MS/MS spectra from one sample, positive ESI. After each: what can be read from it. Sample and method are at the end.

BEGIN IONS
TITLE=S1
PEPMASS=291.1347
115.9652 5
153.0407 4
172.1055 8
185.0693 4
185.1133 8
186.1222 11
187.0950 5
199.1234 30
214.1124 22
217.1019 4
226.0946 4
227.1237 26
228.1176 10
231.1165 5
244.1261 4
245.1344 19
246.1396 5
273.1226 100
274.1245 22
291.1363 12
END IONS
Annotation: Ion C15H19N2O4+, likely [M+H]+ of C15H18N2O4; structure open. A better scan would help confirm this. It comes off at 89 s.
Assigned peaks: 291.1363 = C15H19N2O4+ (precursor) | 273.1226 = C15H17N2O3+ (H2O lost) | 199.1234 = C13H15N2+ (C2H4O4 lost) | 187.0950 = C9H15O4+ | 185.0693 = C11H9N2O+

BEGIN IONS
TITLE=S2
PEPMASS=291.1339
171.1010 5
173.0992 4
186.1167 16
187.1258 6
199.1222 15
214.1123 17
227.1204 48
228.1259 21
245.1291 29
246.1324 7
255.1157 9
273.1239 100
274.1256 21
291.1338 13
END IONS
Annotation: Ion C15H19N2O4+, likely [M+H]+ of C15H18N2O4; structure open. A better scan would help confirm this. It comes off at 98 s.
Assigned peaks: 291.1338 = C15H19N2O4+ (precursor) | 273.1239 = C15H17N2O3+ (H2O lost) | 245.1291 = C14H17N2O2+ (CH2O2 lost) | 199.1222 = C13H15N2+ (C2H4O4 lost) | 171.1010 = C9H15O3+

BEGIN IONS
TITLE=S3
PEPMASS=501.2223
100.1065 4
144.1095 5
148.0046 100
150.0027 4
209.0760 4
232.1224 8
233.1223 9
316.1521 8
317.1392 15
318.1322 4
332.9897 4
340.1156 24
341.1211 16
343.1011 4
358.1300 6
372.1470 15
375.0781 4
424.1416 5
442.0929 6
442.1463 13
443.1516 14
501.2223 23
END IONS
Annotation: Best ion formula, uncertain: C26H38NaO6S+. This ion alone may not settle the call. It comes off at 198 s.

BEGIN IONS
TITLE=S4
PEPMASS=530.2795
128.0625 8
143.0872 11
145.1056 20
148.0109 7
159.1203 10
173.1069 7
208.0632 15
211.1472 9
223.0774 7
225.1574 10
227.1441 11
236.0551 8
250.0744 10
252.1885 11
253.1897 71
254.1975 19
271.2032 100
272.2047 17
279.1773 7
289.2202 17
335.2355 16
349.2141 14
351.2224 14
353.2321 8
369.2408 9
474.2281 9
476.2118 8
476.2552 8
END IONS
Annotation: Ion C26H44NO8S+, likely [M+H]+ of C26H43NO8S; structure open. Likely class: Steroids and steroid derivatives. A better scan would help confirm this. It comes off at 229 s.
Assigned peaks: 369.2408 = C24H33O3+ | 349.2141 = C24H29O2+ | 335.2355 = C24H31O+ | 289.2202 = C16H33O2S+ | 271.2032 = C19H27O+ | 250.0744 = C9H16NO5S+ | 236.0551 = C11H10NO5+ | 223.0774 = C12H15O2S+ | 211.1472 = C16H19+ | 208.0632 = C7H14NO4S+ | 159.1203 = C9H19S+ | 145.1056 = C8H17S+ | 143.0872 = C8H15S+
Possible structures for C26H43NO8S [M+H]+ (probability): CC(C=CC(=O)NCCS(=O)(=O)O)C1CCC2C3C(O)C(O)C4CC(O)CCC4(C)C3CC(O)C12C (0.18) | CC(CCC(=O)NCCS(=O)(=O)O)C1C(O)CC2C3C(O)CC4CC(=O)CCC4(C)C3CC(O)C21C (in silico) (0.06) | not listed (0.76)

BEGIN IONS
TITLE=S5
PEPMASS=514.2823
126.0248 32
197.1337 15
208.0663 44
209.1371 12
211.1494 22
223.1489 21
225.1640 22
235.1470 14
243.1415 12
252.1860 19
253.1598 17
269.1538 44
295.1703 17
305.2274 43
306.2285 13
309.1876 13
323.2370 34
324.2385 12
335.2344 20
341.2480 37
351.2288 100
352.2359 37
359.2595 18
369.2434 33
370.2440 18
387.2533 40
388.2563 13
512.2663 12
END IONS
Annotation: Ion C26H44NO7S+, likely [M+H]+ of C26H43NO7S; structure open. Likely class: Steroids and steroid derivatives. A better scan would help confirm this. It comes off at 234 s.
Assigned peaks: 370.2440 = C20H36NO3S+ | 351.2288 = C24H31O2+ | 335.2344 = C24H31O+ | 295.1703 = C17H27O2S+ | 269.1538 = C18H21O2+ | 243.1415 = C13H23O2S+ | 235.1470 = C18H19+ | 225.1640 = C17H21+ | 223.1489 = C17H19+
Possible structures for C26H43NO7S [M+H]+ (probability): 7-oxo-taurodeoxycholate, CC(CCC(=O)NCCS(=O)(=O)O)C1CCC2C3C(=O)CC4CC(O)CCC4(C)C3CC(O)C12C (0.08) | CC(CCC(=O)NCCS(=O)(=O)O)C1CCC23C4C(CC(O)C12C)C1(C)CCC(O)CC1CC43O (0.03) | CC(CCC(=O)NCCS(=O)(=O)O)C1CCC2C3C(O)CC4CC(=O)CCC4(C)C3CC(O)C12C (0.03) | not listed (0.86)

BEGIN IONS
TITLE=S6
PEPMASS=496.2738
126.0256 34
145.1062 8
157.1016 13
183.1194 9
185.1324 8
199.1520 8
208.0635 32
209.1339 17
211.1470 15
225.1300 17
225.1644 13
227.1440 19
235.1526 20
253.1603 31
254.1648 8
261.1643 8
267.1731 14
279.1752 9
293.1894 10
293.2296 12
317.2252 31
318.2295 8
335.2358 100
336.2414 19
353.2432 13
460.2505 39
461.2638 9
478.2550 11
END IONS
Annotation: Tentatively 7-oxo-taurodeoxycholate, CC(CCC(=O)NCCS(=O)(=O)O)C1CCC2C3C(=O)CC4CC(O)CCC4(C)C3CC(O)C12C or a related isomer (C26H43NO7S, [M+H-H2O]+). Likely class: Steroids and steroid derivatives. It comes off at 242 s.
Assigned peaks: 460.2505 = C26H38NO4S+ (2 H2O lost) | 335.2358 = C24H31O+ | 317.2252 = C24H29+ | 279.1752 = C17H27OS+ | 267.1731 = C19H23O+ | 225.1644 = C17H21+ | 225.1300 = C13H21OS+ | 211.1470 = C16H19+ | 208.0635 = C7H14NO4S+ | 199.1520 = C12H23S+ | 185.1324 = C14H17+ | 183.1194 = C11H19S+ | 157.1016 = C12H13+
Possible structures (probability): 7-oxo-taurodeoxycholate, CC(CCC(=O)NCCS(=O)(=O)O)C1CCC2C3C(=O)CC4CC(O)CCC4(C)C3CC(O)C12C as [M+H-H2O]+ (0.28) | CC(CCC(=O)NCCS(=O)(=O)O)C1CCC2C3=CCC4CC(O)CCC4(C)C3CC(=O)C21C as [M+H]+ (in silico) (0.09) | not listed (0.63)

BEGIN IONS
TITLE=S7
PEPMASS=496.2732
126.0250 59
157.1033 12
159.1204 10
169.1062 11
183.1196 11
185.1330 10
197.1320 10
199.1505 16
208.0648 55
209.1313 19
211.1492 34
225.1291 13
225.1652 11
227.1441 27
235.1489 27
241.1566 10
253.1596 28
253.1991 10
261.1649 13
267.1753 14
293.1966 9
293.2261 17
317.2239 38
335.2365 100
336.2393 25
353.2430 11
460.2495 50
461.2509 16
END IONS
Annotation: Ion C26H42NO6S+, likely [M+H]+ of C26H41NO6S; structure open. A better scan would help confirm this. It comes off at 243 s.
Assigned peaks: 460.2495 = C26H38NO4S+ (2 H2O lost) | 317.2239 = C24H29+ | 293.2261 = C22H29+ | 293.1966 = C14H29O6+ | 253.1991 = C16H29S+ | 241.1566 = C17H21O+ | 209.1313 = C16H17+ | 208.0648 = C7H14NO4S+ | 199.1505 = C12H23S+ | 197.1320 = C15H17+ | 185.1330 = C14H17+ | 183.1196 = C11H19S+ | 159.1204 = C9H19S+ | 157.1033 = C9H17S+
Possible structures for C26H41NO6S [M+H]+ (probability): CC(CCC(=O)NCCS(=O)(=O)O)C1CCC2C3C(O)CC4=CC(=O)CCC4(C)C3CCC12C (0.16) | CC(CCC(=O)NCCS(=O)(=O)O)C1CCC2C3CCC4CC(=O)CCC4(C)C3=CC(O)C12C (in silico) (0.04) | not listed (0.80)

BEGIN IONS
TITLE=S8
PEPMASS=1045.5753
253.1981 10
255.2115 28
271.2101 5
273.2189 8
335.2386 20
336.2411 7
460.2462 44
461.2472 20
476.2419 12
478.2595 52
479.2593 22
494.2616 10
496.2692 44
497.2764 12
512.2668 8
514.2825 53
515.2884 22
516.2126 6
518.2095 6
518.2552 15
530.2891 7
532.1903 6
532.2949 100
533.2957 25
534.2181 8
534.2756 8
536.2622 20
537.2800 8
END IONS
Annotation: Best ion formula, uncertain: C52H89N2O15S2+. This ion alone may not settle the call. It comes off at 245 s.
Assigned peaks: 460.2462 = C29H34NO4+ | 271.2101 = C16H31OS+ | 253.1981 = C16H29S+

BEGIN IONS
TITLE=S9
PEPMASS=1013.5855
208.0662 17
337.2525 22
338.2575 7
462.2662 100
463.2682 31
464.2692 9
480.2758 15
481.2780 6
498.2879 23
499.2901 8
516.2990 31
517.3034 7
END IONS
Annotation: Best ion formula, uncertain: C52H89N2O13S2+. This ion alone may not settle the call. It comes off at 258 s.

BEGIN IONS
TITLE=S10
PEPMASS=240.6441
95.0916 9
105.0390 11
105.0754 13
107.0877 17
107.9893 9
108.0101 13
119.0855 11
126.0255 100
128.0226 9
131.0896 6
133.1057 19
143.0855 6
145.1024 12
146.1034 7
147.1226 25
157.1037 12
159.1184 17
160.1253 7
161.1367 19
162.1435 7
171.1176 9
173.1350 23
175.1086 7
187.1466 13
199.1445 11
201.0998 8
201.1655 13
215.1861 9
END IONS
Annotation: No confident formula. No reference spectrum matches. It comes off at 261 s.

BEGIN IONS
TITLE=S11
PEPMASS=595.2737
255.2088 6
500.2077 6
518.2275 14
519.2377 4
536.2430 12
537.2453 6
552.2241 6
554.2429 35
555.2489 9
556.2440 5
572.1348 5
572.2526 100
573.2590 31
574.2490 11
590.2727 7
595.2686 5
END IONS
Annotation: Best ion formula, uncertain: C29H48KO8S+. This ion alone may not settle the call. Much of the strong signal is not assigned to this ion. It comes off at 268 s.

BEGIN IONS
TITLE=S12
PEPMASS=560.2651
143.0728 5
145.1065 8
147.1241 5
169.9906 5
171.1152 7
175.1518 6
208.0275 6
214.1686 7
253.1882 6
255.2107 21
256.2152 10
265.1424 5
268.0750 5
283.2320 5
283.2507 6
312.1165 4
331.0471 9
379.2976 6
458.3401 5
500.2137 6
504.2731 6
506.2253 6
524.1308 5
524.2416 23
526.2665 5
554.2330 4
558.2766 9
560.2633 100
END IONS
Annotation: Precursor loses 2 H2O to 524.2416. Fragments with one fitting formula: 147.1241 C5H15N4O+. No confident formula. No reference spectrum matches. It comes off at 270 s.

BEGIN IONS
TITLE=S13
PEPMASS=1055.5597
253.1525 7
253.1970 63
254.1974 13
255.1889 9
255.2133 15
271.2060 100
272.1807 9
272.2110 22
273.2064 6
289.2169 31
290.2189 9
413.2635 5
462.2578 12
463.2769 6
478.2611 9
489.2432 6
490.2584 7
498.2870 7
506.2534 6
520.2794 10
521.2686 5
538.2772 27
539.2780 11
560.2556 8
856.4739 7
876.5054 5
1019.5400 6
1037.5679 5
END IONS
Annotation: Best ion formula, uncertain: C52H90N2NaO14S2+. What was isolated is the M+2 isotope of that ion. It comes off at 271 s.

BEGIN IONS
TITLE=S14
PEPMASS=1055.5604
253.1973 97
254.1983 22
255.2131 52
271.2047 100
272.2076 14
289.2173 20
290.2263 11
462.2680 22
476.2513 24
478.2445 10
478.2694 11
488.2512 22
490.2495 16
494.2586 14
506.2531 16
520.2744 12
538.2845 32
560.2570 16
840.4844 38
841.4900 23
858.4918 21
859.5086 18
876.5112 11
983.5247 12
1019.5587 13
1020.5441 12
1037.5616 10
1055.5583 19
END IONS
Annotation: Best ion formula, uncertain: C52H90N2NaO14S2+. What was isolated is the M+2 isotope of that ion. It comes off at 273 s.

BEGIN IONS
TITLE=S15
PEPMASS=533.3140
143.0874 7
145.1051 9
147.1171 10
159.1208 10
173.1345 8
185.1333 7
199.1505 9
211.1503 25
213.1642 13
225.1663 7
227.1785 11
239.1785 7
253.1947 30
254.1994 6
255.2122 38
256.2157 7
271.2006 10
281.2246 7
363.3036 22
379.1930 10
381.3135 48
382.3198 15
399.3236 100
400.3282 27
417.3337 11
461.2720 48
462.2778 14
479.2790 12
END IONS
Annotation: Ion formula C27H49O8S+; adduct and structure open. Much of the strong signal is not assigned to this ion. It comes off at 289 s.

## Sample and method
Source given for the study: animalia
Acquired on: maXis
Preparation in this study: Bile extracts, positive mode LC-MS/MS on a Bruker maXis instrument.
Sample: method: positive mode LC-MS/MS, maXis; material: bile
Title: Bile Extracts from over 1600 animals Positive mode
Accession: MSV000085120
